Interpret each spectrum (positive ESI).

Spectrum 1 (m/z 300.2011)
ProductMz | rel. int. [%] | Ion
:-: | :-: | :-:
69.034 | 2 | 
71.049 | 32 | C4H7O+
72.053 | 2 | 
87.044 | 82 | C4H7O2+
88.048 | 5 | 
89.060 | 100 | C4H9O2+ (*CCOCCO)
90.063 | 7 | 
107.070 | 3 | 
113.060 | 4 | 
114.063 | 2 | 
115.075 | 8 | C6H11O2+
131.070 | 16 | C6H11O3+
133.086 | 43 | 
134.089 | 3 | 
151.097 | 4 | C6H15O4+ (*OCCOCCOCCO)
177.112 | 29 | 
178.116 | 3 | 
195.123 | 9 | C8H19O5+ (*OCCOCCOCCOCCO)
219.123 | 32 | C10H19O5+
220.126 | 5 | 
237.133 | 14 | C10H21O6+ (*OCCOCCOCCOCCOCCO)
239.149 | 21 | C10H23O6+ (*OCCOCCOCCOCCOCCO)
240.152 | 3 | 
265.164 | 11 | C12H25O6+
282.161 | 2 | 
282.190 | 3 | 
283.175 | 15 | C12H27O7+
284.177 | 3 | 
Annotation: [M+NH4]+ of C12H26O7, probably Hexaethylene glycol, OCCOCCOCCOCCOCCOCCO. Retention time: 76 s.
Possible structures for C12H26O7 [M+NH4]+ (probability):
- 79% Hexaethylene glycol, OCCOCCOCCOCCOCCOCCO
- 21% other

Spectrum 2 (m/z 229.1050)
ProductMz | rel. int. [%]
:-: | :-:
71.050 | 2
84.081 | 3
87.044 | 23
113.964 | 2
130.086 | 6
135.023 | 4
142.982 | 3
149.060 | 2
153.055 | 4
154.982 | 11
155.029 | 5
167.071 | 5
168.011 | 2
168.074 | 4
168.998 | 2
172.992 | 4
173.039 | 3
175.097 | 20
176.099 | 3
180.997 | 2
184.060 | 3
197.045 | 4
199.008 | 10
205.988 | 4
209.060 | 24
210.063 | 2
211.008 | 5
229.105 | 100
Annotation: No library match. Formula: undetermined. Fragments with one fitting formula: 87.044 C4H7O2+, 84.081 C5H10N+. Retention time: 29 s.

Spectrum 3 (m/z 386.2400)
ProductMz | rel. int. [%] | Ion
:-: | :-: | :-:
67.055 | 9 | C5H7+
69.034 | 11 | C4H5O+
71.049 | 8 | C4H7O+
73.029 | 7 | C3H5O2+
83.049 | 9 | C5H7O+
85.065 | 4 | C5H9O+
87.044 | 21 | C4H7O2+
89.060 | 50 | C4H9O2+
95.049 | 21 | C6H7O+
97.065 | 4 | C6H9O+
107.070 | 4 | C4H11O3+
113.060 | 100 | C6H9O2+
114.063 | 4 | 
115.075 | 5 | C6H11O2+
131.070 | 4 | C6H11O3+
133.086 | 26 | 
139.075 | 8 | C8H11O2+
151.097 | 6 | C6H15O4+
157.086 | 78 | C8H13O3+
158.089 | 7 | 
175.097 | 4 | 
177.112 | 8 | 
195.123 | 15 | C8H19O5+
219.123 | 5 | 
239.149 | 5 | C10H23O6+
307.173 | 5 | 
369.212 | 32 | C16H33O9+
370.216 | 7 | 
Annotation: Tentative composition C16H36NO9+. Another ion of the same compound would help confirm this. Retention time: 88 s.

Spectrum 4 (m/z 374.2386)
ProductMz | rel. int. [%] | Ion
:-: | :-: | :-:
57.034 | 7 | C3H5O+
59.050 | 2 | 
75.044 | 2 | 
87.044 | 6 | C4H7O2+
89.060 | 100 | C4H9O2+
90.063 | 4 | 
99.044 | 2 | 
101.060 | 15 | C5H9O2+
107.070 | 4 | C4H11O3+
119.070 | 4 | C5H11O3+
131.070 | 1 | 
133.086 | 65 | 
134.089 | 5 | 
145.086 | 8 | C7H13O3+
151.097 | 4 | 
163.097 | 4 | C7H15O4+
177.112 | 14 | 
189.112 | 2 | 
195.123 | 9 | C8H19O5+
207.123 | 3 | 
221.138 | 2 | 
239.149 | 4 | C10H23O6+
251.149 | 2 | 
269.159 | 1 | 
283.175 | 2 | 
313.185 | 1 | 
357.212 | 34 | C15H33O9+
358.215 | 6 | 
Annotation: Tentatively 1,3-bis[2-[2-(2-hydroxyethoxy)ethoxy]ethoxy]propan-2-ol, OCCOCCOCCOCC(O)COCCOCCOCCO or a related isomer (C15H32O9, [M+NH4]+). Retention time: 97 s.
Possible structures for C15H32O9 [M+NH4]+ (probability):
- 32% 1,3-bis[2-[2-(2-hydroxyethoxy)ethoxy]ethoxy]propan-2-ol, OCCOCCOCCOCC(O)COCCOCCOCCO
- 7% OCCOCCOCC(COCCOCCO)OCCOCCO
- 4% OCCOCCOCCOCCOCCOCCOCC(O)CO
- 57% other

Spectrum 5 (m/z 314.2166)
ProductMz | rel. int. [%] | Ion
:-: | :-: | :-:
57.034 | 8 | C3H5O+
59.050 | 2 | 
75.044 | 4 | C3H7O2+
87.044 | 2 | 
89.060 | 79 | C4H9O2+
90.063 | 4 | 
99.044 | 1 | 
101.060 | 14 | C5H9O2+
105.034 | 8 | C7H5O+
107.070 | 9 | C4H11O3+
119.070 | 9 | C5H11O3+
133.086 | 38 | 
134.089 | 2 | 
145.086 | 9 | C7H13O3+
149.060 | 59 | C9H9O2+
151.097 | 21 | C6H15O4+
152.100 | 1 | 
163.096 | 9 | C7H15O4+
177.112 | 7 | 
181.107 | 2 | 
195.123 | 22 | C8H19O5+
196.126 | 2 | 
207.123 | 3 | 
225.134 | 2 | 
251.149 | 2 | 
269.159 | 100 | C11H25O7+
270.163 | 14 | 
314.217 | 1 | C13H32NO7+ (precursor)
Annotation: Tentative composition C13H32NO7+. A better scan would help confirm this. Retention time: 44 s.

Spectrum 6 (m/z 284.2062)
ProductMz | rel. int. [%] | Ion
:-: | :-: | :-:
89.060 | 82 | C4H9O2+
90.063 | 4 | 
107.070 | 1 | 
133.086 | 64 | 
134.089 | 5 | 
151.097 | 5 | C6H15O4+
177.112 | 10 | 
195.123 | 4 | C8H19O5+
239.149 | 100 | C10H23O6+
240.152 | 13 | 
263.107 | 1 | 
284.206 | 2 | C12H30NO6+ (precursor)
Annotation: Tentatively 3,6,9,12,15-Pentaoxaheptadecan-1-ol, CCOCCOCCOCCOCCOCCO (C12H26O6, [M+NH4]+). Class: Organooxygen compounds. Retention time: 69 s.
Possible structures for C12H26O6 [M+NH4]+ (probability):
- 55% 3,6,9,12,15-Pentaoxaheptadecan-1-ol, CCOCCOCCOCCOCCOCCO
- 45% other

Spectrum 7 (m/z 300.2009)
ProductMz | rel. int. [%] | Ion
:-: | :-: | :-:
59.050 | 2 | 
87.044 | 100 | C4H7O2+
88.048 | 6 | 
89.060 | 13 | C4H9O2+
113.060 | 3 | 
114.063 | 2 | 
131.070 | 23 | C6H11O3+
132.074 | 1 | 
133.050 | 1 | 
133.086 | 7 | 
219.123 | 38 | C10H19O5+
220.126 | 6 | 
237.133 | 15 | C10H21O6+
238.138 | 2 | 
269.160 | 2 | 
282.164 | 1 | 
282.192 | 3 | 
283.139 | 3 | 
283.175 | 2 | 
300.202 | 2 | C12H30NO7+ (precursor)
Annotation: Tentatively Hexaethylene glycol, OCCOCCOCCOCCOCCOCCO (C12H26O7, [M+NH4]+). Retention time: 53 s.
Possible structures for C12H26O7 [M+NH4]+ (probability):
- 60% Hexaethylene glycol, OCCOCCOCCOCCOCCOCCO
- 40% other

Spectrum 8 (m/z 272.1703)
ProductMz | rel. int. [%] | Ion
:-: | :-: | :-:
59.050 | 2 | 
73.029 | 1 | 
87.044 | 100 | C4H7O2+
88.047 | 5 | 
89.060 | 5 | C4H9O2+
131.070 | 17 | C6H11O3+
132.074 | 1 | 
133.086 | 5 | 
161.081 | 3 | 
181.000 | 1 | 
209.128 | 2 | 
219.123 | 18 | C10H19O5+
220.126 | 2 | 
237.134 | 5 | C10H21O6+
Annotation: C10H26NO7+; most likely C10H22O7 as [M+NH4]+. No structure assigned. Retention time: 53 s.

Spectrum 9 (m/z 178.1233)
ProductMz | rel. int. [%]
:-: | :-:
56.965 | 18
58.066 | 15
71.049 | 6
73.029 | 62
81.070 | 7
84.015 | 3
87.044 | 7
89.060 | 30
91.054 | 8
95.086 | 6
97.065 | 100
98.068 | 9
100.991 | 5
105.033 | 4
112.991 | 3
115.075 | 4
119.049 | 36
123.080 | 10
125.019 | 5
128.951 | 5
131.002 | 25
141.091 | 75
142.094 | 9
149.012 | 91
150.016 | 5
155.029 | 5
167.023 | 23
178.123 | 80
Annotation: C11H16NO+; most likely C11H16NO as [M]+. No structure assigned. Much of the strong signal is not assigned to this ion. Retention time: 44 s.

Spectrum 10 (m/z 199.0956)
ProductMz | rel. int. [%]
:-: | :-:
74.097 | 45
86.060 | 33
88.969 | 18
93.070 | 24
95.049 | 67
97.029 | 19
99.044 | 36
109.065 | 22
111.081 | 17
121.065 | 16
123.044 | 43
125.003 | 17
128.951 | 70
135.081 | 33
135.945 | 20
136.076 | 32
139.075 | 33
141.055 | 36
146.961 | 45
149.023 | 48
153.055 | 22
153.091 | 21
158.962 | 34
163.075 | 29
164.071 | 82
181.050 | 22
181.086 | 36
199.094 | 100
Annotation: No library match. Formula: undetermined. Mass differences fit H2O to 181.086, 2 H2O to 163.075, C2H4O2 to 139.075, CH2O2 + H2O to 135.081. Fragments with one fitting formula: 93.070 C7H9+. Retention time: 56 s.

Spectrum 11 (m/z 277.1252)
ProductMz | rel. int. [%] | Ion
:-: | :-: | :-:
259.115 | 100 | C10H20NaO6+
260.118 | 13 | 
277.126 | 84 | C10H22NaO7+ (precursor)
Annotation: C10H22NaO7+; most likely C10H22O7 as [M+Na]+. No structure assigned. A better scan would help confirm this. Retention time: 41 s.

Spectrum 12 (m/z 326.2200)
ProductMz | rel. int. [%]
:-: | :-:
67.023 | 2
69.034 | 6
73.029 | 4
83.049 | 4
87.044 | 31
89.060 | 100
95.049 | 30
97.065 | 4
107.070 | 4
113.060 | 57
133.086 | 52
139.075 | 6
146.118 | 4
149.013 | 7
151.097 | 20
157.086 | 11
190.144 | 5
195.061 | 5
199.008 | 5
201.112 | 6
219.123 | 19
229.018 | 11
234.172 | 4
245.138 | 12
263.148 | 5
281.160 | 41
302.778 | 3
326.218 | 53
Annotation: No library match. Formula: undetermined. Fragments with one fitting formula: 89.060 C4H9O2+, 87.044 C4H7O2+. Commonly read as 89.060 (polyethylene glycol unit), though other structures fit. Retention time: 48 s.

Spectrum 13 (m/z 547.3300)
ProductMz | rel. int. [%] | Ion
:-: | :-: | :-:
73.065 | 2 | 
87.044 | 11 | C4H7O2+
89.060 | 100 | C4H9O2+ (*CCOCCO)
90.063 | 3 | 
117.091 | 1 | 
131.070 | 3 | 
133.086 | 49 | 
134.089 | 2 | 
175.096 | 2 | 
177.112 | 9 | 
Annotation: [M+H]+ of C24H50O13, probably dodecaethylene glycol, OCCOCCOCCOCCOCCOCCOCCOCCOCCOCCOCCOCCO. Retention time: 123 s.
Possible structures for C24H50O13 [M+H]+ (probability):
- 84% dodecaethylene glycol, OCCOCCOCCOCCOCCOCCOCCOCCOCCOCCOCCOCCO
- 16% other

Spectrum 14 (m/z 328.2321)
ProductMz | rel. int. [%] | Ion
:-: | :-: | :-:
87.044 | 2 | 
89.060 | 100 | C4H9O2+
90.063 | 5 | 
133.086 | 66 | 
134.089 | 5 | 
151.096 | 1 | 
177.112 | 21 | 
178.116 | 2 | 
195.123 | 5 | C8H19O5+
221.139 | 2 | 
239.149 | 5 | C10H23O6+
283.175 | 86 | C12H27O7+
284.178 | 14 | 
328.233 | 5 | C14H34NO7+ (precursor)
Annotation: Tentatively CCOCCOCCOCCOCCOCCOCCO (C14H30O7, [M+NH4]+). Class: Organooxygen compounds. Retention time: 91 s.
Possible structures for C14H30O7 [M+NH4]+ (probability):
- 63% CCOCCOCCOCCOCCOCCOCCO
- 37% other

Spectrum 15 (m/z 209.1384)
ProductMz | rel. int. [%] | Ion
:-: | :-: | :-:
59.050 | 100 | C3H7O+
60.053 | 4 | 
89.060 | 63 | C4H9O2+
90.063 | 3 | 
103.075 | 97 | C5H11O2+ (*CCOCCOC)
104.079 | 6 | 
121.086 | 3 | 
133.086 | 20 | 
134.089 | 2 | 
147.102 | 6 | C7H15O3+ (*CCOCCOCCOC)
165.112 | 2 | 
177.112 | 1 | 
209.138 | 7 | C9H21O5+ (precursor)
Annotation: [M+H]+ of C9H20O5, probably COCCOCCOCCOCCO. Retention time: 85 s.
Possible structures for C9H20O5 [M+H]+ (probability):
- 82% COCCOCCOCCOCCO
- 18% other

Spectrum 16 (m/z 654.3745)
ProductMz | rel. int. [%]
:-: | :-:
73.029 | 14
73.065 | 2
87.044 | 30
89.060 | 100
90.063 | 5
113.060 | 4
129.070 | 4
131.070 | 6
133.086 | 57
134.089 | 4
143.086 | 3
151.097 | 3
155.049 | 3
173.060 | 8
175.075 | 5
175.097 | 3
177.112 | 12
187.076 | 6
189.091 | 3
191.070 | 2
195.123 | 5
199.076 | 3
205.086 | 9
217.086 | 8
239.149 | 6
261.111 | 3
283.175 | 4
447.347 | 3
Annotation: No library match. Formula: undetermined. Fragments with one fitting formula: 89.060 C4H9O2+, 87.044 C4H7O2+, 73.029 C3H5O2+. Commonly read as 89.060 (polyethylene glycol unit), though other structures fit. Retention time: 149 s.

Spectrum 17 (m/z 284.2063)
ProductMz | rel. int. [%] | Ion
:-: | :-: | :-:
59.050 | 2 | 
69.070 | 2 | 
71.049 | 27 | C4H7O+
73.029 | 18 | C3H5O2+
87.044 | 20 | C4H7O2+
89.060 | 75 | C4H9O2+
90.063 | 3 | 
97.065 | 7 | C6H9O+
107.070 | 7 | C4H11O3+
115.075 | 95 | C6H11O2+
116.079 | 6 | 
131.070 | 7 | C6H11O3+
133.086 | 79 | 
134.089 | 6 | 
151.097 | 26 | C6H15O4+
152.100 | 2 | 
159.102 | 19 | 
160.105 | 2 | 
177.112 | 4 | 
191.128 | 2 | 
203.128 | 4 | C10H19O4+
221.138 | 11 | C10H21O5+
222.142 | 1 | 
239.149 | 100 | C10H23O6+
240.152 | 13 | 
Annotation: Tentatively 3,6,9,12,15-Pentaoxaheptadecan-1-ol, CCOCCOCCOCCOCCOCCO (C12H26O6, [M+NH4]+). Class: Organooxygen compounds. Retention time: 44 s.
Possible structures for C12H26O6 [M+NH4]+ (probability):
- 51% 3,6,9,12,15-Pentaoxaheptadecan-1-ol, CCOCCOCCOCCOCCOCCO
- 49% other

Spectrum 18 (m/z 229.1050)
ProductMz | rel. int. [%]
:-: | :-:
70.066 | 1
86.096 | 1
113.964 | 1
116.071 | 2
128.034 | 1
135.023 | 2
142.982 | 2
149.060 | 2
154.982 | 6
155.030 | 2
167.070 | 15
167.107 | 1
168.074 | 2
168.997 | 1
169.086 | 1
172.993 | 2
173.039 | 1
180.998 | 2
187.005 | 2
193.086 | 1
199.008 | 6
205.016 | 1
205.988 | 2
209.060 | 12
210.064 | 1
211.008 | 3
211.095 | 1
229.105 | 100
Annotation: Tentative composition C9H18NaO5+. A better scan would help confirm this. Retention time: 53 s.

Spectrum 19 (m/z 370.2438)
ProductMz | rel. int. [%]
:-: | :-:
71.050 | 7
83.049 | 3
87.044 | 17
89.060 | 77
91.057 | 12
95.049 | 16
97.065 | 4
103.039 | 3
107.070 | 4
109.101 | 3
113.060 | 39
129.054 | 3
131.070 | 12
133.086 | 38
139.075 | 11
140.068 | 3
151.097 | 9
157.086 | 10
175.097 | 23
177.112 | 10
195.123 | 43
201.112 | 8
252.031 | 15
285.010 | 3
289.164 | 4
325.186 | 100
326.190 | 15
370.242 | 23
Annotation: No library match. Candidate ion formulas, none certain: C16H36NO8+ 0.39. Mass differences fit C2H7N to 325.186. Fragments with one fitting formula: 89.060 C4H9O2+, 87.044 C4H7O2+. Commonly read as 89.060 (polyethylene glycol unit), though other structures fit. Retention time: 80 s.

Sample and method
Species: Homo sapiens
Instrument: Q Exactive
Material: feces
Method: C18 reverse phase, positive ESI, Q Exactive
Extract: ethanol-water (9:1)
Accession: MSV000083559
